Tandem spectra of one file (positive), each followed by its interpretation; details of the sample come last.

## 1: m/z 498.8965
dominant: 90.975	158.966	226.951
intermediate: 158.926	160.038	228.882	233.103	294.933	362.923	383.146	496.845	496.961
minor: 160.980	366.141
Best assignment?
Likely inorganic or metal-containing ion. Confidence 0.80. RT 590 s.

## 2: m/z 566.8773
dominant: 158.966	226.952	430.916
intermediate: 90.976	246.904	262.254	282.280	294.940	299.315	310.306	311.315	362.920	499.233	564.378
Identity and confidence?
Likely inorganic or metal-containing ion. This scan alone may not settle the call. Confidence 0.68. RT 590 s.

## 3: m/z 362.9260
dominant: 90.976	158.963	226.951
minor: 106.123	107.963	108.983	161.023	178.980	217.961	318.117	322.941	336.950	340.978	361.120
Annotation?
Likely inorganic or metal-containing ion. Confidence 0.80. RT 591 s.

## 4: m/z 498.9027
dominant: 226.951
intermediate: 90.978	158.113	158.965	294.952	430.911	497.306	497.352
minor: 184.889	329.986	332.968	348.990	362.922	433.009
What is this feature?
Likely inorganic or metal-containing ion. Confidence 0.80. RT 592 s.

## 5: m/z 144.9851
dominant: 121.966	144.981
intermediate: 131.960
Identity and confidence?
Tentative composition C5H2N2NaS+. Some main peaks are unassigned, so the spectrum may be mixed. RT 595 s.

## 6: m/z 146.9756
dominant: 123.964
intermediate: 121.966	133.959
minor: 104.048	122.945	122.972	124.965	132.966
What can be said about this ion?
Likely inorganic or metal-containing ion. Confidence 0.80. RT 598 s.

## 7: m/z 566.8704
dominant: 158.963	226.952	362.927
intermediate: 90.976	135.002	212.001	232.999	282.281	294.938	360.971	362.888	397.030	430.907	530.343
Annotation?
Likely inorganic or metal-containing ion. Confidence 0.80. RT 598 s.

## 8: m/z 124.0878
dominant: 124.087 [C6H10N3+ precursor]
minor: 83.059 [C4H7N2+ (loss of C2H3N)]	122.081
Best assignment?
Tentative composition C6H10N3+. This scan alone may not settle the call. Confidence 0.53. RT 600 s.

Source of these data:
Source: Homo sapiens
MS platform: impact
Study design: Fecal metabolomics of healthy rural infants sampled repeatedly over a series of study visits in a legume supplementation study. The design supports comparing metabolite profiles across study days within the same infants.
Clinical group: healthy
Time: day 6
Material: feces
Extract: ethanol-water (9:1)
Method: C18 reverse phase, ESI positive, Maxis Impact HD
Project: Malawi Legume Study
